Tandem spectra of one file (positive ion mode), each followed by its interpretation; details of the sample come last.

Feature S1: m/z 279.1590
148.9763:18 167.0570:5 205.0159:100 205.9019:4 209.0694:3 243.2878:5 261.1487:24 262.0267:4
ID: Composition C16H23O4+; not identified further. This scan alone may not settle the call. Much of the strong signal is not assigned to this ion. RT 497 s.

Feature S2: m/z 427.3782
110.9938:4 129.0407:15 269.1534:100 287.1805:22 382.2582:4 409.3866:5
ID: Composition C26H51O4+; not identified further. This scan alone may not settle the call. Much of the strong signal is not assigned to this ion. RT 562 s.

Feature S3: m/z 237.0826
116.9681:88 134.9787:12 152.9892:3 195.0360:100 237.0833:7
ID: Probably not a sample metabolite as such: calcium adduct ion, CaC8H21O3S+. RT 666 s.

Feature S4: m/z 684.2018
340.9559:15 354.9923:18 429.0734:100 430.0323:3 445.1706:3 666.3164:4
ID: Likely siloxane background ion. This scan alone may not settle the call. RT 500 s.

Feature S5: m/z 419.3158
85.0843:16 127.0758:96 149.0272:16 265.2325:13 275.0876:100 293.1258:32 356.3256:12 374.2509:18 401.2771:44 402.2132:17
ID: Best ion formula, uncertain: C26H43O4+. Much of the strong signal is not assigned to this ion. RT 554 s.

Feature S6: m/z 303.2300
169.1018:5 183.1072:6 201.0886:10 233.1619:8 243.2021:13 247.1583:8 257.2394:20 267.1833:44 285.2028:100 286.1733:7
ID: Best ion formula, uncertain: C20H31O2+. This scan alone may not settle the call. Much of the strong signal is not assigned to this ion. RT 679 s.

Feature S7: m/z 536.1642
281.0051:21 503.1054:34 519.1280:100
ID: Likely siloxane background ion. This scan alone may not settle the call. RT 459 s.

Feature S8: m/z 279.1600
95.0857:100[C7H11+] 109.1013:66[C8H13+] 123.1169:66[C9H15+] 137.1327:50[C10H17+] 149.0233:60[C8H5O3+] 151.1481:22[C11H19+] 173.1323:25[C13H17+] 195.1377:22[C12H19O2+ (C4H4O2 lost)] 209.1533:25[C13H21O2+ (C3H2O2 lost)] 261.2209:31
ID: Likely formula C16H22O4 ([M+H]+, ion C16H23O4+). Class: Benzene and substituted derivatives. RT 558 s.
Structure candidates for C16H22O4 [M+H]+, most likely first: 30% Dibutyl phthalate, CCCCOC(=O)c1ccccc1C(=O)OCCCC; 10% Diisobutyl phthalate, CC(C)COC(=O)c1ccccc1C(=O)OCC(C)C; 4% MEHP, CCCCC(CC)COC(=O)c1ccccc1C(=O)O; 56% none of these

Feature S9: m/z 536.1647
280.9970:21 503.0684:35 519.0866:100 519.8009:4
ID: Likely siloxane background ion. This scan alone may not settle the call. RT 585 s.

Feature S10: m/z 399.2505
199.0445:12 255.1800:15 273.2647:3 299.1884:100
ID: Composition C18H40O7P+; not identified further. This scan alone may not settle the call. Much of the strong signal is not assigned to this ion. RT 462 s.

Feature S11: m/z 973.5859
263.1548:4 319.0946:11 375.1555:56 431.2574:38 487.2846:100[C32H39O4+] 917.5870:4
ID: Best ion formula, uncertain: C58H87O8P2+. Another ion of the same compound would help confirm this. RT 655 s.

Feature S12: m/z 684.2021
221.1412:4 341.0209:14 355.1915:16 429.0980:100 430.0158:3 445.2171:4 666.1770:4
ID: Likely siloxane background ion. This scan alone may not settle the call. RT 567 s.

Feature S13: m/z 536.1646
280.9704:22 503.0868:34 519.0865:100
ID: Likely siloxane background ion. This scan alone may not settle the call. RT 522 s.

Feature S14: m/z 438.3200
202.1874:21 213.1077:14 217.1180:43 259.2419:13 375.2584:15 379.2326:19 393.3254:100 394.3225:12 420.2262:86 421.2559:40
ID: Best ion formula, uncertain: C25H44NO5+. This scan alone may not settle the call. RT 605 s.

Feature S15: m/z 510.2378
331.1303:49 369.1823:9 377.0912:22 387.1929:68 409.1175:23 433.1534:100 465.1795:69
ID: Precursor loses C2H7N to 465.1795. Candidate ion formulas, none certain: C31H32N3O4+ (score 0.40, explains 87%). RT 484 s.

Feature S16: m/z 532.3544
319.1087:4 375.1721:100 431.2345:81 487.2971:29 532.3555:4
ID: Precursor loses C2H7N to 487.2971. Candidate ion formulas, none certain: C31H51NO4P+ (score 0.37, explains 100%). RT 609 s.

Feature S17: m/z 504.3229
319.1097:6[C17H20O4P+] 375.1723:100[C21H28O4P+] 431.2346:62[C25H36O4P+ (C4H11N lost)] 487.2968:18[C29H44O4P+ (NH3 lost)]
ID: Best ion formula, uncertain: C29H47NO4P+. RT 686 s.
Structure candidates for C29H43O4P [M+NH4]+, most likely first: 39% CC(C)(C)c1cc2c(c(C(C)(C)C)c1)OP(=O)(O)Oc1c(cc(C(C)(C)C)cc1C(C)(C)C)C2; 61% none of these

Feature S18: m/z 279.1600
95.0856:62[C7H11+] 109.1013:45[C8H13+] 123.1166:45[C9H15+] 137.1324:32[C10H17+] 149.0232:100[C8H5O3+] 151.1481:18[C11H19+] 173.1321:17[C13H17+] 209.1536:17[C13H21O2+ (C3H2O2 lost)] 243.2114:15 261.2212:29
ID: Likely formula C16H22O4 ([M+H]+, ion C16H23O4+). Class: Benzene and substituted derivatives. RT 622 s.
Structure candidates for C16H22O4 [M+H]+, most likely first: 30% Dibutyl phthalate, CCCCOC(=O)c1ccccc1C(=O)OCCCC; 10% Diisobutyl phthalate, CC(C)COC(=O)c1ccccc1C(=O)OCC(C)C; 4% MEHP, CCCCC(CC)COC(=O)c1ccccc1C(=O)O; 56% none of these

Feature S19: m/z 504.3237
319.1089:6[C17H20O4P+] 375.1721:100[C21H28O4P+] 431.2346:60[C25H36O4P+ (C4H11N lost)] 459.2055:6 487.2970:16[C29H44O4P+ (NH3 lost)]
ID: Best ion formula, uncertain: C29H47NO4P+. RT 621 s.
Structure candidates for C29H43O4P [M+NH4]+, most likely first: 39% CC(C)(C)c1cc2c(c(C(C)(C)C)c1)OP(=O)(O)Oc1c(cc(C(C)(C)C)cc1C(C)(C)C)C2; 61% none of these

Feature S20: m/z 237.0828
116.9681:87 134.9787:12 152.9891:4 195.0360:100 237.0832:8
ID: Probably not a sample metabolite as such: calcium adduct ion, CaC8H21O3S+. RT 573 s.

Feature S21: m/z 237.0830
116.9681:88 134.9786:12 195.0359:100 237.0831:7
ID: Probably not a sample metabolite as such: calcium adduct ion, CaC8H21O3S+. RT 512 s.

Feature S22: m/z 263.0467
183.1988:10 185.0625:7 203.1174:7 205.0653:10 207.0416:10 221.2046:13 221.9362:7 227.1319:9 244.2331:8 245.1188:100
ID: Best ion formula, uncertain: C13H12O4P+. This scan alone may not settle the call. Much of the strong signal is not assigned to this ion. RT 637 s.

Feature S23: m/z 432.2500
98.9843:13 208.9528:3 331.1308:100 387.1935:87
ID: Precursor loses C2H7N to 387.1935. Candidate ion formulas, none certain: C21H39NO6P+ (score 0.53, explains 85%). The first would be C21H38NO6P as [M+H]+. Under C21H39NO6P+: fragments: 387.1935 C19H32O6P+, 331.1308 C15H24O6P+, 98.9843 H4O4P+. RT 557 s.

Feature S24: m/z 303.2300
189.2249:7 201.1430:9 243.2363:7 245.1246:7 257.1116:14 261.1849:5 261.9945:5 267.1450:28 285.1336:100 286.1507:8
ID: Best ion formula, uncertain: C20H31O2+. This scan alone may not settle the call. Much of the strong signal is not assigned to this ion. RT 563 s.

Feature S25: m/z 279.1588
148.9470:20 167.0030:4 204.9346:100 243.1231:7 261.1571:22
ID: Composition C16H23O4+; not identified further. This scan alone may not settle the call. Much of the strong signal is not assigned to this ion. RT 691 s.

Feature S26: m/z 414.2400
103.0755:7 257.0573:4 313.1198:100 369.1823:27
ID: Precursor loses C2H7N to 369.1823. By mass alone: 103.0755 C5H11O2+. Candidate ion formulas, none certain: C21H37NO5P+ (score 0.32, explains 84%). RT 575 s.

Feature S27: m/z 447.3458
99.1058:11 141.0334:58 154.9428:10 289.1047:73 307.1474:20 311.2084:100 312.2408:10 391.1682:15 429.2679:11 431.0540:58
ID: Best ion formula, uncertain: C28H47O4+. This scan alone may not settle the call. Much of the strong signal is not assigned to this ion. RT 674 s.

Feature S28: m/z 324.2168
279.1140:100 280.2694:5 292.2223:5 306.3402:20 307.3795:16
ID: Best ion formula, uncertain: C18H30NO4+. Much of the strong signal is not assigned to this ion. RT 473 s.

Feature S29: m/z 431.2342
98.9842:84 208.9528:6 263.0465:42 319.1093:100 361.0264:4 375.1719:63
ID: Precursor loses C4H8 to 375.1719. Candidate ion formulas, none certain: C25H36O4P+ (score 0.35, explains 74%). RT 696 s.

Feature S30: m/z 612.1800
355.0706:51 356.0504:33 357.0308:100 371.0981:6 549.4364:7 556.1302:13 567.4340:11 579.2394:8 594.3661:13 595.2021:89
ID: Likely siloxane background ion. This scan alone may not settle the call. RT 595 s.

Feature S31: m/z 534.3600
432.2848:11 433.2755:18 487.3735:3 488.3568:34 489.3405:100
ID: Precursor loses CH3NO to 489.3405, CH2O2 to 488.3568. Candidate ion formulas, none certain: C31H52NO4S+ (score 0.48, explains 89%); C25H53NNaO9+ (score 0.37, explains 89%). RT 693 s.

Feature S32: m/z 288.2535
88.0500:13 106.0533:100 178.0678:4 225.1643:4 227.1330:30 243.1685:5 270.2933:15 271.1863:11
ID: Composition C16H34NO3+; not identified further. This scan alone may not settle the call. Much of the strong signal is not assigned to this ion. RT 572 s.

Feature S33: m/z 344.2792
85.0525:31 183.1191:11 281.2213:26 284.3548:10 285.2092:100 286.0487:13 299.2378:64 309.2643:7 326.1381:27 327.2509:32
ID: Best ion formula, uncertain: C19H38NO4+. Much of the strong signal is not assigned to this ion. RT 534 s.

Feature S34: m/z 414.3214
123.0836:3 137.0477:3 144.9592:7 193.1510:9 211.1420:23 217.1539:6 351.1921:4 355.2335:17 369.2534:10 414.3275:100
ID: Not annotated. RT 639 s.

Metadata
Source: Mus musculus
Mass spectrometer: LTQ Orbitrap Velos
Preparation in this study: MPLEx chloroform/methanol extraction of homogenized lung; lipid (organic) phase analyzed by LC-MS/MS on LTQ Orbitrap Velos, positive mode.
Material: lung
Time: 2 days
Method: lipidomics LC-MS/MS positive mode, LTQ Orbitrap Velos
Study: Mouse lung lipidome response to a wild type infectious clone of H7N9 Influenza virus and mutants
